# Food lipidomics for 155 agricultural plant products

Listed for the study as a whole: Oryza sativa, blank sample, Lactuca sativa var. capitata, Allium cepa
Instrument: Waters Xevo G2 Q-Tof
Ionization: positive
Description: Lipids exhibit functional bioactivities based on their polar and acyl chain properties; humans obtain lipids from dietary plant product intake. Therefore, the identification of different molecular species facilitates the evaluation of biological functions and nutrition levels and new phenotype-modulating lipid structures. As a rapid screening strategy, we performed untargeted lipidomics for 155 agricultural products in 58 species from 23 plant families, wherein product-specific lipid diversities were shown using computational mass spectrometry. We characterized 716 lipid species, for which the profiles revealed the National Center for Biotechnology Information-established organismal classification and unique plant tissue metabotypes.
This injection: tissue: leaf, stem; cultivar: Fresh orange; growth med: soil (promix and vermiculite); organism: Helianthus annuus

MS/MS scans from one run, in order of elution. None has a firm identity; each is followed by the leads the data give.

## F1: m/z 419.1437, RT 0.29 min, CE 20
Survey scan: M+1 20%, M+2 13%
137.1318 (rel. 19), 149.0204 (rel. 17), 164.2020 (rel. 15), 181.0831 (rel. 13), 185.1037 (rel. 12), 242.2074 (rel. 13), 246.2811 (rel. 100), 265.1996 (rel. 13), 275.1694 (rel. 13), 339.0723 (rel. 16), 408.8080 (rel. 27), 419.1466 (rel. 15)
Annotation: Ion formula probably C20H28KO7+. Another ion of the same compound would help confirm this. Some main peaks are unassigned, so the spectrum may be mixed.

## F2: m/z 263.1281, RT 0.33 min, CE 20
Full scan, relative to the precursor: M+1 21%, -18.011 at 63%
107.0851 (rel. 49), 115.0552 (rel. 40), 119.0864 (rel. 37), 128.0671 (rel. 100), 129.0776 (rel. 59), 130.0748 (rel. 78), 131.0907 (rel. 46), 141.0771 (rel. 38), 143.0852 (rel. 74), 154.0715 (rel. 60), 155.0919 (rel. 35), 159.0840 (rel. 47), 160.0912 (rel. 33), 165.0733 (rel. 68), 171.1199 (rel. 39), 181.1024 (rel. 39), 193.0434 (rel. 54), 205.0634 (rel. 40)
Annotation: Composition C15H19O4+; not identified further. This scan alone may not settle the call. Some main peaks are unassigned, so the spectrum may be mixed.

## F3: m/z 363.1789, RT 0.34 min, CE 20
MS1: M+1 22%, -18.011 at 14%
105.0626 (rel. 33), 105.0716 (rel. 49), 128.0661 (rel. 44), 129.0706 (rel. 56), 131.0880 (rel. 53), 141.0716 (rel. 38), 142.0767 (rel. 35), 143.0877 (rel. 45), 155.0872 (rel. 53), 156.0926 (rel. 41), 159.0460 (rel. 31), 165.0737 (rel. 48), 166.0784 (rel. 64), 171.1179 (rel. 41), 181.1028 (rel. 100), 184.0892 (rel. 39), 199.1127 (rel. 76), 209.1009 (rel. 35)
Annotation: Likely formula C20H26O6 ([M+H]+, ion C20H27O6+).

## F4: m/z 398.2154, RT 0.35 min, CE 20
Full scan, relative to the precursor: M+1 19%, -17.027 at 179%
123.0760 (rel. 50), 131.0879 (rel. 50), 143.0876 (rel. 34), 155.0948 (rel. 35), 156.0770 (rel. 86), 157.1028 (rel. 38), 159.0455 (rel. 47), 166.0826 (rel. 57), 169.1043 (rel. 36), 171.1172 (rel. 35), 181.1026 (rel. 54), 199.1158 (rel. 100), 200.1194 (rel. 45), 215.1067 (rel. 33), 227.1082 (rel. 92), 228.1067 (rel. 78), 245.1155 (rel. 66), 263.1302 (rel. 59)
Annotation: Ion formula probably C20H32NO7+.
Peak formulas, by exact mass: m/z 159.0455 C10H7O2+; m/z 171.1172 C13H15+; m/z 181.1026 C14H13+; m/z 215.1067 C14H15O2+; m/z 228.1067 C7H18NO7+

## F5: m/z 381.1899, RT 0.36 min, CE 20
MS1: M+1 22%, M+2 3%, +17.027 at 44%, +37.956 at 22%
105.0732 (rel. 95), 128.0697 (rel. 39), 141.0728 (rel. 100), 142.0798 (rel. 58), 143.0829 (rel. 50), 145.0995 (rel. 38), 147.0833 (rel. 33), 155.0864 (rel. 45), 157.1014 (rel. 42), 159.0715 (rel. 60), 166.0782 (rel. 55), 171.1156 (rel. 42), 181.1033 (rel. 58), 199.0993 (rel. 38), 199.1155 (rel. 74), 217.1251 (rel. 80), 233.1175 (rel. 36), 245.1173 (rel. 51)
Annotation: Likely formula C20H28O7 ([M+H]+, ion C20H29O7+). Some main peaks are unassigned, so the spectrum may be mixed.

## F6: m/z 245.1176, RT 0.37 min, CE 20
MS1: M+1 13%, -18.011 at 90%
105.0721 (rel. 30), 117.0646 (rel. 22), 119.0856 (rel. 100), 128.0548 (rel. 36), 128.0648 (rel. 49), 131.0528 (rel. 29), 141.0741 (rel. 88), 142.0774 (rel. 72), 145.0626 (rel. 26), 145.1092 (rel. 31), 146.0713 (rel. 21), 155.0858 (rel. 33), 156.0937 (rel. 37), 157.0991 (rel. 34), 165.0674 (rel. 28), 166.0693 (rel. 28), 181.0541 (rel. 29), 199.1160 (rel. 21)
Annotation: Ion formula probably C15H17O3+. Some main peaks are unassigned, so the spectrum may be mixed.

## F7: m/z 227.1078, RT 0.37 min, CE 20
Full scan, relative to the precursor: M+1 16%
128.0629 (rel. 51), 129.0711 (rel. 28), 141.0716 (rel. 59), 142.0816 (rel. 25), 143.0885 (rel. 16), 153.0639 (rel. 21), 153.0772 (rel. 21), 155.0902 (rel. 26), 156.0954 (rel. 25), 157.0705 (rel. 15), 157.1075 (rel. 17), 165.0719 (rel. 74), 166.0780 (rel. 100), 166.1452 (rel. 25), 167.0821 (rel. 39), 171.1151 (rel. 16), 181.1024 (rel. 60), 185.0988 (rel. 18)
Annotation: Ion formula probably C15H15O2+. This scan alone may not settle the call. Some main peaks are unassigned, so the spectrum may be mixed.

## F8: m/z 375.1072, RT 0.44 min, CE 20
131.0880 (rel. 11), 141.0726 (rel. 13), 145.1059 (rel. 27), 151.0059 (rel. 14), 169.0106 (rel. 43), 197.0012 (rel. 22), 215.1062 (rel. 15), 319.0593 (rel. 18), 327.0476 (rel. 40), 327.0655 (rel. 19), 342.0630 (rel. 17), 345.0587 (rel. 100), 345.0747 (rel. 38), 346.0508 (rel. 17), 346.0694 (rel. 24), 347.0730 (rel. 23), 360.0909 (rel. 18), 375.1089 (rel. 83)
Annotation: [M+H]+ of C19H18O8; a weak lead is skullcapflavone II, COc1cccc(O)c1-c1cc(=O)c2c(O)c(OC)c(OC)c(OC)c2o1 or something close to it.
